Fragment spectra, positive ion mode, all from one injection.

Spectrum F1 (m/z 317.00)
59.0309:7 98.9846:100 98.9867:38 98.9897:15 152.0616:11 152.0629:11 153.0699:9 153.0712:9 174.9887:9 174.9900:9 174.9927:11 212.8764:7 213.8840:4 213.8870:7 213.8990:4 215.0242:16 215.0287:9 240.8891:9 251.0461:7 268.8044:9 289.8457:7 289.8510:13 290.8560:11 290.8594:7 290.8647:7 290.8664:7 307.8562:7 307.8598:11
Likely inorganic or metal-containing ion. Confidence 0.65. RT = 24.0 min

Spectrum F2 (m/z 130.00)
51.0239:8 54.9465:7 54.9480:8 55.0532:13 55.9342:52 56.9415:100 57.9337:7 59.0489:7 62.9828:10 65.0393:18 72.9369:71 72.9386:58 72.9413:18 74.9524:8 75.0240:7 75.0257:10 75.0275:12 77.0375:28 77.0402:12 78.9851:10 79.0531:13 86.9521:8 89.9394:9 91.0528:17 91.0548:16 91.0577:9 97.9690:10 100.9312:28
Likely inorganic or metal-containing ion. Confidence 0.80. RT = 24.0 min

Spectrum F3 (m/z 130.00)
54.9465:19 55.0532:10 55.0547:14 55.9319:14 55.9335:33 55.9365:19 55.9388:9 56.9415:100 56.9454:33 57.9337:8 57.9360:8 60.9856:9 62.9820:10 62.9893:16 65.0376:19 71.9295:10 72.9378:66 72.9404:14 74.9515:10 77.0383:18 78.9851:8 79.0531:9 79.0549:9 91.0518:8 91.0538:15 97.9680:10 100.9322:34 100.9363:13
Likely inorganic or metal-containing ion. Confidence 0.65. RT = 24.0 min

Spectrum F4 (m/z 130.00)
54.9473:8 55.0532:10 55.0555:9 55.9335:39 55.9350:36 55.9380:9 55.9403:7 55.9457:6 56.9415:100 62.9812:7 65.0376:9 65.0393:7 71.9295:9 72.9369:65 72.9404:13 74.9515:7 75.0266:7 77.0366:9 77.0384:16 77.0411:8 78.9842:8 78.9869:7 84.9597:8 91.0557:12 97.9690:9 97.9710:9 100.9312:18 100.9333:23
Likely inorganic or metal-containing ion. Confidence 0.80. RT = 24.0 min

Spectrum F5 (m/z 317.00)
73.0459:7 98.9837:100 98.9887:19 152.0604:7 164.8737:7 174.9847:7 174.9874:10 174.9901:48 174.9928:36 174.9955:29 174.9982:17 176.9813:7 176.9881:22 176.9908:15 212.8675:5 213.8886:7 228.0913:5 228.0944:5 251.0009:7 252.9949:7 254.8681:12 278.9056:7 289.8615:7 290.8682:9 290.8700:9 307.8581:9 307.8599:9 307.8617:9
Likely inorganic or metal-containing ion. Confidence 0.65. RT = 24.0 min

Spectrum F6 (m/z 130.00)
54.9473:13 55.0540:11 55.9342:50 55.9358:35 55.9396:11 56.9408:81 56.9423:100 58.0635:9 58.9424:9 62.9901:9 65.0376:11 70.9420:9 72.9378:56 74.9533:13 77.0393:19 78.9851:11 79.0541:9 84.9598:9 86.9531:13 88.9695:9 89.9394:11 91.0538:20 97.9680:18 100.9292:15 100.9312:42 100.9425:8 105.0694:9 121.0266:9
Likely inorganic or metal-containing ion. A better scan would help confirm this. Confidence 0.78. RT = 24.0 min

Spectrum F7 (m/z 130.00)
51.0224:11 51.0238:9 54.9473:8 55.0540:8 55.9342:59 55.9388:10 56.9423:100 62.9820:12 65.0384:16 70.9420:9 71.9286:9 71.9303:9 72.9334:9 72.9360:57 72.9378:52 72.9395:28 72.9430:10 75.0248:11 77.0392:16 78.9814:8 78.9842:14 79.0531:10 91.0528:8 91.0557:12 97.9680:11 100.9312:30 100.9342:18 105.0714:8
No formula scored well. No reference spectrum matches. RT = 24.0 min

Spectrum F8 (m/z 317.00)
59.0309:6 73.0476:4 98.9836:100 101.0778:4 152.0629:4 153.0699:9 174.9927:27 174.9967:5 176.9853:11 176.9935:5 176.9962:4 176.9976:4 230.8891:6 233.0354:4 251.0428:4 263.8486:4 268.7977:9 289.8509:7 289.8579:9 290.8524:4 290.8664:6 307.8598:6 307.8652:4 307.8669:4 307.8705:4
Likely inorganic or metal-containing ion. Confidence 0.65. RT = 24.0 min

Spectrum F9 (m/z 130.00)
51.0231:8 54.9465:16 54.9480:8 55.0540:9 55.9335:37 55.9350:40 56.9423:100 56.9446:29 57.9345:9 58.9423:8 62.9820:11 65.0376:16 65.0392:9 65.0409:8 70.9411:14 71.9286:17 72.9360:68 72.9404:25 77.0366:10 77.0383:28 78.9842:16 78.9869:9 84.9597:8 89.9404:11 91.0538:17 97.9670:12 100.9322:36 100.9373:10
Likely inorganic or metal-containing ion. Confidence 0.80. RT = 24.0 min

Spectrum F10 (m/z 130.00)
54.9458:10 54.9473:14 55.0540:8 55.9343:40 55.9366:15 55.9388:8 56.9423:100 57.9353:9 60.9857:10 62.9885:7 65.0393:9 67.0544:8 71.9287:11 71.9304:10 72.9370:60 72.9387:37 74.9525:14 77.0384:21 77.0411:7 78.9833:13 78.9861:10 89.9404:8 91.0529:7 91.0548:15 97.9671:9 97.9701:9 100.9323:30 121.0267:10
Likely inorganic or metal-containing ion. Confidence 0.80. RT = 24.1 min

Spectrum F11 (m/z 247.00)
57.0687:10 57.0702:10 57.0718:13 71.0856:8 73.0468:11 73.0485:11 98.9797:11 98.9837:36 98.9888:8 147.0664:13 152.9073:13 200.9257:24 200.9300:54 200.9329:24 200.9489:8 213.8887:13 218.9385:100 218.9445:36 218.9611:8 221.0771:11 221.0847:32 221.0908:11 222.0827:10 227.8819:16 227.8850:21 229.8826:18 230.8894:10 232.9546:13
Likely inorganic or metal-containing ion. Confidence 0.65. RT = 24.1 min

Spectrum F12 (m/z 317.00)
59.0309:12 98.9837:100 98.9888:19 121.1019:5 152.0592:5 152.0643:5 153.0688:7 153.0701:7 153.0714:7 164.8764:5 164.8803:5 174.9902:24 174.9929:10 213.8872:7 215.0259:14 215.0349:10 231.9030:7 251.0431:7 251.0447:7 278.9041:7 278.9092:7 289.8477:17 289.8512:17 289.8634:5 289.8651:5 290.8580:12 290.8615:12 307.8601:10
Likely inorganic or metal-containing ion. Confidence 0.65. RT = 24.1 min

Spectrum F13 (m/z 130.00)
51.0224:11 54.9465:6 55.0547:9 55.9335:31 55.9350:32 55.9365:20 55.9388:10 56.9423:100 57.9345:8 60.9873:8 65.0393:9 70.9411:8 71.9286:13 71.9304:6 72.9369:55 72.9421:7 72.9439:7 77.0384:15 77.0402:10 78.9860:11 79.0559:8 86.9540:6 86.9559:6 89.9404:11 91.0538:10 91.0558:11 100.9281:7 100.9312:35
Likely inorganic or metal-containing ion. Confidence 0.80. RT = 24.1 min

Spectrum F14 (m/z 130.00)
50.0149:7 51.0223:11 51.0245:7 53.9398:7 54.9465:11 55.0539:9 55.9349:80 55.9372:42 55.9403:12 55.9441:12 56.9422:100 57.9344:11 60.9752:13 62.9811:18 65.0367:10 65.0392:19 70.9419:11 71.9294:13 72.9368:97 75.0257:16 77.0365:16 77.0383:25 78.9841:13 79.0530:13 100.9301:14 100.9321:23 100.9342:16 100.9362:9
Likely inorganic or metal-containing ion. Confidence 0.80. RT = 24.1 min

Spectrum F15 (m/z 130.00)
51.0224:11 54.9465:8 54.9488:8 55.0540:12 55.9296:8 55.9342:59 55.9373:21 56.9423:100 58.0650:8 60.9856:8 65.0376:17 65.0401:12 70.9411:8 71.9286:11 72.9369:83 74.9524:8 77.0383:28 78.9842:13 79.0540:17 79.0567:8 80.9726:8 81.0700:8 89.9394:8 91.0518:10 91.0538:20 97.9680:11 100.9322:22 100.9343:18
Likely inorganic or metal-containing ion. Confidence 0.80. RT = 24.1 min

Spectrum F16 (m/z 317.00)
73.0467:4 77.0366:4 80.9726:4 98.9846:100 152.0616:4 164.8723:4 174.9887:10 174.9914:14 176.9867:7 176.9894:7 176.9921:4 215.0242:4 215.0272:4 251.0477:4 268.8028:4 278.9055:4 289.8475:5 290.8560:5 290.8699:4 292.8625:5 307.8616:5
Likely inorganic or metal-containing ion. Confidence 0.65. RT = 24.1 min

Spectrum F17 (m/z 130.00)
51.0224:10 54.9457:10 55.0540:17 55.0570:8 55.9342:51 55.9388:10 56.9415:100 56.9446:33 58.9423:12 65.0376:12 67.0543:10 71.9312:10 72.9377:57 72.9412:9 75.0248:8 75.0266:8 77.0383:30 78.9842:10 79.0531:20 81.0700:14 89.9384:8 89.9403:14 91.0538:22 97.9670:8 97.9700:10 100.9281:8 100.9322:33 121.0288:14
Likely inorganic or metal-containing ion. Confidence 0.80. RT = 24.1 min

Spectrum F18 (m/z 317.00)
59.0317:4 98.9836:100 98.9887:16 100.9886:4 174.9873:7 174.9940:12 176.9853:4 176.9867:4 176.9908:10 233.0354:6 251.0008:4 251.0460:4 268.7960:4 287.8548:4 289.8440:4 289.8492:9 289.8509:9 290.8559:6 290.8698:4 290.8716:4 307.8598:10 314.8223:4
Likely inorganic or metal-containing ion. Confidence 0.65. RT = 24.1 min

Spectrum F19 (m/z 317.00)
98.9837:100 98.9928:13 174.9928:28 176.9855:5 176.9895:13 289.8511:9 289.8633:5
Likely inorganic or metal-containing ion. Confidence 0.65. RT = 24.1 min

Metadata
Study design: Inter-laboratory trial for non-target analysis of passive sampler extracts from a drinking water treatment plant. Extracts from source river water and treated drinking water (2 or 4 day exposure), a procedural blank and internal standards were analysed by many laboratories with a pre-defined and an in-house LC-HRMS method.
Run type: blank
Method: in-house method, reversed-phase LC-HRMS
Repository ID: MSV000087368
